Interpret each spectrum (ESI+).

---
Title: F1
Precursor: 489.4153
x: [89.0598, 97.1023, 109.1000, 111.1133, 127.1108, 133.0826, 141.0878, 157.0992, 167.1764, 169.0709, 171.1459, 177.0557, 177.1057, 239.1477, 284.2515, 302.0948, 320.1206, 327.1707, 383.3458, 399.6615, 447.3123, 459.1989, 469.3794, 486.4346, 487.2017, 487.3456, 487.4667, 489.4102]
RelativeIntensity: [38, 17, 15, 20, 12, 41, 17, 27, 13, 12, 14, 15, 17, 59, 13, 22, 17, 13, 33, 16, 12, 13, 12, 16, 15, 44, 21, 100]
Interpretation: Best ion formula, uncertain: C28H57O6+. Some main peaks are unassigned, so the spectrum may be mixed. tR 8.2 min.

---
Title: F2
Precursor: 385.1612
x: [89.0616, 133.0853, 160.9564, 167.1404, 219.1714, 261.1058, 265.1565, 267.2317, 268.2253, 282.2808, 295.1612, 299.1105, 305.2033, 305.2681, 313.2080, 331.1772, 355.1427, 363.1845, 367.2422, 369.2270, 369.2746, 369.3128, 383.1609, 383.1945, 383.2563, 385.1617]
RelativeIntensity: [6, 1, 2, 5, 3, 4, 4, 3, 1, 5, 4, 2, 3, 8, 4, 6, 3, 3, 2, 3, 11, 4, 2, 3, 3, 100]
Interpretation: Best ion formula, uncertain: C20H26NaO6+. tR 5.6 min.

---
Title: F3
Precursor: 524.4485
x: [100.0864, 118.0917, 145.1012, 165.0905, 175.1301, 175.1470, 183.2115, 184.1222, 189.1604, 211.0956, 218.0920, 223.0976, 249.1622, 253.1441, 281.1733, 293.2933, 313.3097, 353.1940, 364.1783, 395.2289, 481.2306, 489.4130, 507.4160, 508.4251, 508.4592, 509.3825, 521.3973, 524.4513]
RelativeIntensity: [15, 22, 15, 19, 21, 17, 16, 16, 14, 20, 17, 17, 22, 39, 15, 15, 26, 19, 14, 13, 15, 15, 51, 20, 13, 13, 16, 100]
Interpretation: Ion formula C28H62NO7+; adduct and structure open. A better scan would help confirm this. tR 8.0 min.

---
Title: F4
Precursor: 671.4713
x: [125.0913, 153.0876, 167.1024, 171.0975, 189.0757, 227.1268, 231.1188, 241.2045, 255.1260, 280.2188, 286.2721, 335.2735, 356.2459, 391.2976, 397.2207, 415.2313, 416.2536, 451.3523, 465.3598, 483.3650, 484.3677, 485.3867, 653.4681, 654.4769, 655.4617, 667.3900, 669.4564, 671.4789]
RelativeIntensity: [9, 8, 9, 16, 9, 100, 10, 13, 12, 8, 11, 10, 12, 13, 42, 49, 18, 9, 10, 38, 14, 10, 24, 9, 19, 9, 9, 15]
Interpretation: Best ion formula, uncertain: C37H67O10+. tR 8.3 min.
Annotated peaks: 189.0757 C8H13O5+; 227.1268 C12H19O4+; 335.2735 C25H35+; 397.2207 C21H33O7+; 415.2313 C21H35O8+; 465.3598 C28H49O5+; 483.3650 C28H51O6+; 485.3867 C28H53O6+; 671.4789 precursor

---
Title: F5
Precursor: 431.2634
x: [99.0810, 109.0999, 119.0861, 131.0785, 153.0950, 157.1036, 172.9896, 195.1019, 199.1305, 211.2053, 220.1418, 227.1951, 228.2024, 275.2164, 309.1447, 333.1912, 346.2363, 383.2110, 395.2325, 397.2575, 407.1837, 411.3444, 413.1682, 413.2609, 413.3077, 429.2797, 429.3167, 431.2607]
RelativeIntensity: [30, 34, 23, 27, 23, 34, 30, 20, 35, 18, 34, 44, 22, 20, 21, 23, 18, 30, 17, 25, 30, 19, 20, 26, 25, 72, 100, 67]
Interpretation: Fragments with one fitting formula: 119.0861 C9H11+, 99.0810 C6H11O+. tR 6.3 min.

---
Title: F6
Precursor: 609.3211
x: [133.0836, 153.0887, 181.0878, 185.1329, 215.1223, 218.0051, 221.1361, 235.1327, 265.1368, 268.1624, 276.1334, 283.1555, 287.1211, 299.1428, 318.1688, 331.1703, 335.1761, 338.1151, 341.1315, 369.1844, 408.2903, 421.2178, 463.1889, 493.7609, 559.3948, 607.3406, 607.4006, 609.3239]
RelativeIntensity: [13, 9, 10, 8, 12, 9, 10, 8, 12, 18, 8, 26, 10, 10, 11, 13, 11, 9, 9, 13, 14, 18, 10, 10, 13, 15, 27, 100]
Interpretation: Best ion formula, uncertain: C30H50NaO11+. This ion alone may not settle the call. tR 5.6 min.

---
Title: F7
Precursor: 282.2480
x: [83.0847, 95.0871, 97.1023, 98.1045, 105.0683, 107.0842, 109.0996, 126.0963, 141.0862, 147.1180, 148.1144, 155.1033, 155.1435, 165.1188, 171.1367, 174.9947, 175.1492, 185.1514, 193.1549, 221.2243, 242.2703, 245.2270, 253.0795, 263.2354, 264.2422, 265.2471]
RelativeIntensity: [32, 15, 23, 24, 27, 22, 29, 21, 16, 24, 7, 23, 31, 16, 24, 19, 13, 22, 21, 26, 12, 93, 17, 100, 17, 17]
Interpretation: No confident match or formula. tR 6.3 min.

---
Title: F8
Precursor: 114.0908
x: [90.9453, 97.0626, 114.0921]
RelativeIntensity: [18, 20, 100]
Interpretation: Best ion formula, uncertain: C6H12NO+. A better scan would help confirm this. tR 1.5 min.

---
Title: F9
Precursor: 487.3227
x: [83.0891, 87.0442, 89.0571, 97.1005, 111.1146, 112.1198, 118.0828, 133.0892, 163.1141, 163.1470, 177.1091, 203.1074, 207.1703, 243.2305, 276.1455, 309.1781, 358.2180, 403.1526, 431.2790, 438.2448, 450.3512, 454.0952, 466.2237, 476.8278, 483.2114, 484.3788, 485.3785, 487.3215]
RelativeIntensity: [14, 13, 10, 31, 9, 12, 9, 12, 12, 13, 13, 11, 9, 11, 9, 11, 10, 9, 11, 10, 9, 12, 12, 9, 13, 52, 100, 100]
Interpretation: Fragments with one fitting formula: 97.1005 C7H13+, 87.0442 C4H7O2+. tR 7.9 min.

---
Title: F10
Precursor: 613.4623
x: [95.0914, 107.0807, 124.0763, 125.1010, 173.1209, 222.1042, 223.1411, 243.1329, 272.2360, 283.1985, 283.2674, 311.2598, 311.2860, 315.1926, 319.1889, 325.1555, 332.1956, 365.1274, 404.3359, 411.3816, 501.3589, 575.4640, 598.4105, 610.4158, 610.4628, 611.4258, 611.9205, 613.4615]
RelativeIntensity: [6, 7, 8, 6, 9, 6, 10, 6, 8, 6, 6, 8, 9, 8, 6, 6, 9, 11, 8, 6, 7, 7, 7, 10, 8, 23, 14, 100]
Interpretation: Fragments with one fitting formula: 124.0763 C7H10NO+, 107.0807 C3H11N2O2+. tR 8.9 min.

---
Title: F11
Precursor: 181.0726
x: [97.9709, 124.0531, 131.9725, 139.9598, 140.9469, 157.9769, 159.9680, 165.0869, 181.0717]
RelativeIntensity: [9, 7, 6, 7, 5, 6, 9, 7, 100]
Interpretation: Best ion formula, uncertain: C7H9N4O2+. tR 1.6 min.

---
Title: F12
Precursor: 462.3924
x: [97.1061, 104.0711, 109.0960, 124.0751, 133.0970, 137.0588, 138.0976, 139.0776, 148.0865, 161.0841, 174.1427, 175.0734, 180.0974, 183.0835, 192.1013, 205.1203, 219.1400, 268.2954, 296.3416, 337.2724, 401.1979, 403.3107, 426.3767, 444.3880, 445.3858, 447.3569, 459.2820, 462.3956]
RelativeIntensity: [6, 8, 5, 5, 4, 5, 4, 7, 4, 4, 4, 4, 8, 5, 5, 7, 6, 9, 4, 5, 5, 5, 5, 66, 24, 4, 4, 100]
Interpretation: Best ion formula, uncertain: C29H52NO3+. tR 8.5 min.

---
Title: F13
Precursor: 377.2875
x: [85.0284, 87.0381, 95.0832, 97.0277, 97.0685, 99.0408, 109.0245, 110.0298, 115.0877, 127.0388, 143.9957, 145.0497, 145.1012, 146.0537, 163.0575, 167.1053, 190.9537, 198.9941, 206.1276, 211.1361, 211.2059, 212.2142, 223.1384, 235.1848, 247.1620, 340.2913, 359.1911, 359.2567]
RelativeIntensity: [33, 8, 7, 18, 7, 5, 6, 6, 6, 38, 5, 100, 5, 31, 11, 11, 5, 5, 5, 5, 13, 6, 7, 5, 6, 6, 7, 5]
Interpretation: Best ion formula, uncertain: C20H41O6+. A better scan would help confirm this. Estimated probability 0.70. tR 5.9 min.
Annotated peaks: 85.0284 C4H5O2+; 97.0277 C5H5O2+; 127.0388 C6H7O3+; 145.0497 C6H9O4+; 145.1012 C11H13+; 167.1053 C10H15O2+; 211.2059 C14H27O+
Candidates for C20H40O6 [M+H]+, with the chance of each: 0.24 2-(hydroxymethyl)-6-tetradecoxyoxane-3,4,5-triol, CCCCCCCCCCCCCCOC1OC(CO)C(O)C(O)C1O; 0.03 6-(hydroxymethyl)-3-tetradecoxyoxane-2,4,5-triol, CCCCCCCCCCCCCCOC1C(O)OC(CO)C(O)C1O; 0.03 6-(hydroxymethyl)-4-tetradecoxyoxane-2,3,5-triol, CCCCCCCCCCCCCCOC1C(O)C(O)OC(CO)C1O; 0.70 none of these

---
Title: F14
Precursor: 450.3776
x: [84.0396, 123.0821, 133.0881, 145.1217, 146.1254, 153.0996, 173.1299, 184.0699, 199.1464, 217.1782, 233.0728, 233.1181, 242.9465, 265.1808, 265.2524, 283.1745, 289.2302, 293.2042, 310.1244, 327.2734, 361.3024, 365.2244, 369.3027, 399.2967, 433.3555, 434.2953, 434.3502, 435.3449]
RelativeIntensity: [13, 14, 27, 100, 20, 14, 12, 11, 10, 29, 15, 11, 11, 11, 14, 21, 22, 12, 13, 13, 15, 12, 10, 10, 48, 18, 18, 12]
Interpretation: Best ion formula, uncertain: C24H52NO6+. This ion alone may not settle the call. tR 6.4 min.

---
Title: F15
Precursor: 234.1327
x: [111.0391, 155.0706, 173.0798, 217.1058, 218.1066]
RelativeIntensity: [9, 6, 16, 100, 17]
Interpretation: Tentatively Lactone G (AA-DEG), O=C1CCCCC(=O)OCCOCCO1 (C10H16O5, [M+NH4]+). A better scan would help confirm this. Estimated probability 0.51. tR 2.7 min.
Annotated peaks: 155.0706 C8H11O3+; 173.0798 C8H13O4+; 217.1058 C10H17O5+
Candidates for C10H16O5 [M+NH4]+, with the chance of each: 0.51 Lactone G (AA-DEG), O=C1CCCCC(=O)OCCOCCO1; 0.04 6-O-ethenyl 1-O-(2-hydroxyethyl) hexanedioate, C=COC(=O)CCCCC(=O)OCCO; 0.03 6-(2-ethenoxyethoxy)-6-oxohexanoic acid, C=COCCOC(=O)CCCCC(=O)O; 0.42 none of these

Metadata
Organism: Homo sapiens
Mass spectrometer: maXis
Preparation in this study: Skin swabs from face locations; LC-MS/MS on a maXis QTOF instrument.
Sample metadata: time: end of washout, week 4; material: facial skin swab; treatment: no cleanser (washout, water only)
Data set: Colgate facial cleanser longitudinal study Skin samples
